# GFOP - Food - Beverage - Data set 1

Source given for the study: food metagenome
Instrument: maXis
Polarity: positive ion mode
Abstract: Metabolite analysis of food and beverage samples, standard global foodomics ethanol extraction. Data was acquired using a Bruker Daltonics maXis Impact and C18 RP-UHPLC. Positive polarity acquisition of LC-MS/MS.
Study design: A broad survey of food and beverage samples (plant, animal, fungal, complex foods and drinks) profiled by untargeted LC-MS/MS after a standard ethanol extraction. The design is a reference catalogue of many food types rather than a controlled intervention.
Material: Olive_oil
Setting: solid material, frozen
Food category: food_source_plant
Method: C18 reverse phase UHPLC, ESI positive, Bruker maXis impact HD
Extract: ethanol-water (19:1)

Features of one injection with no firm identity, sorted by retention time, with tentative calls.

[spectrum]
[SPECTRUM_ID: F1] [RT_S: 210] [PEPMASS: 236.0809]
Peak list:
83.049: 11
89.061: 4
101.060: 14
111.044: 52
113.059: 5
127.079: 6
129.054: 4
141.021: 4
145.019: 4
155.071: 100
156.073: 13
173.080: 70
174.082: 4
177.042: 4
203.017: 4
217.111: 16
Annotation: Fragments with one fitting formula: 155.071 C8H11O3+, 111.044 C6H7O2+, 101.060 C5H9O2+. No formula scored well. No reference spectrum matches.

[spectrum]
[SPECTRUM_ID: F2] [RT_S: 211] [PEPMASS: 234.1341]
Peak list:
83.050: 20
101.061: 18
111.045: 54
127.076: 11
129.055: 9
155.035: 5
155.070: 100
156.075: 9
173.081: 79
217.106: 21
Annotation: Composition C10H20NO5+; not identified further. Confidence 1.00.
Assigned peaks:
83.050: C5H7O+ (C5H13NO4 lost)
111.045: C6H7O2+ (C4H13NO3 lost)
127.076: C7H11O2+ (C3H9NO3 lost)
129.055: C6H9O3+ (C4H11NO2 lost)
173.081: C8H13O4+ (C2H7NO lost)

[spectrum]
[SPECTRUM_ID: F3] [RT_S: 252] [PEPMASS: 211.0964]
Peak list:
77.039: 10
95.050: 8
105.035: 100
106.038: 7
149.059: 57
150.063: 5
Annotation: Ion C11H15O4+, likely [M+H]+ of C11H14O4; structure open. A better scan would help confirm this. Confidence 0.93.
Assigned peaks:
77.039: C6H5+ (C5H10O4 lost)
95.050: C6H7O+ (C5H8O3 lost)
105.035: C7H5O+ (C4H10O3 lost)
Ranked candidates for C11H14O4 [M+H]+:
phlorisovalerophenone, CC(C)CC(=O)c1c(O)cc(O)cc1O, p=30%
other, p=70%

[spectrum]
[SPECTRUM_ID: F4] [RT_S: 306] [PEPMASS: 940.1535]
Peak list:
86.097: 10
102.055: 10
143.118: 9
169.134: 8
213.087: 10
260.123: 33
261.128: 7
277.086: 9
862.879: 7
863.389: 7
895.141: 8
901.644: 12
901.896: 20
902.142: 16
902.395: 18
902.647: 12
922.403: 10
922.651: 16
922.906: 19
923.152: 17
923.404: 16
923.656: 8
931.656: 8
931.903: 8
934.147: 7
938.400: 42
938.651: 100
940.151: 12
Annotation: Fragments with one fitting formula: 169.134 C9H17N2O+, 143.118 C7H15N2O+, 102.055 C4H8NO2+, 86.097 C5H12N+. No formula scored well. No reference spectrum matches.

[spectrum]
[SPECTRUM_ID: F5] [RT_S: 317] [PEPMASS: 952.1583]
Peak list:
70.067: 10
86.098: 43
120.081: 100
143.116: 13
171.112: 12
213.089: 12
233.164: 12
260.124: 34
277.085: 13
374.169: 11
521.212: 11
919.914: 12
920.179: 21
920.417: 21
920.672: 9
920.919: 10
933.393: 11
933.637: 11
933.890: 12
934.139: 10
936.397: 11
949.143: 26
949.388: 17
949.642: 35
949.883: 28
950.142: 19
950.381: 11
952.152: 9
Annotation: Fragments with one fitting formula: 120.081 C8H10N+. No formula scored well. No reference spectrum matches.
